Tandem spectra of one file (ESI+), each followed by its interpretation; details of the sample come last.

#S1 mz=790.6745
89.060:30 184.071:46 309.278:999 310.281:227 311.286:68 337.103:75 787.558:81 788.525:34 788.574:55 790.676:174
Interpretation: Likely formula C45H88O9 ([M+NH4]+, ion C45H92NO9+). This scan alone may not settle the call. Estimated probability 0.74. Observed at 10.8 min.
Structure candidates for C45H88O9 [M+NH4]+, most likely first: CCCCCCCCC=CCCCCCCCC(=O)OCCOCCOCCOCCOCCOCCOCCOCCCCCCCCCCCCC (in silico): 0.15 | other: 0.85
Peak formulas, by exact mass: m/z 309.278 C20H37O2+ | m/z 790.676 precursor

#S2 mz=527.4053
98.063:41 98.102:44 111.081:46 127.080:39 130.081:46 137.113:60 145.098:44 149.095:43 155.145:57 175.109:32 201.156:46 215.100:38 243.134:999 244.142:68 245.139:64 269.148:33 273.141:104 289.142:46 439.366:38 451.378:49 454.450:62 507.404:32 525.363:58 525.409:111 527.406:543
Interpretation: Best ion formula, uncertain: C32H56NaO4+. This ion alone may not settle the call. Estimated probability 0.83. Observed at 10.9 min.
Peak formulas, by exact mass: m/z 111.081 C7H11O+ | m/z 149.095 C10H13O+ | m/z 243.134 C14H20NaO2+ | m/z 451.378 C28H51O4+ loss of C4H5Na | m/z 527.406 precursor

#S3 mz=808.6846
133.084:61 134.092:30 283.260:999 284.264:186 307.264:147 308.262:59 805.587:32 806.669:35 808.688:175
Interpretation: Best ion formula, uncertain: C45H94NO10+. This scan alone may not settle the call. Observed at 10.9 min.

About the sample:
Sample origin: Homo sapiens
Instrument: maXis
Study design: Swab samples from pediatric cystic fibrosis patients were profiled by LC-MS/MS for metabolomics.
Method: maXis LC-MS/MS
Clinical group: pediatric cystic fibrosis
Title: Pediatric CF samples
Accession: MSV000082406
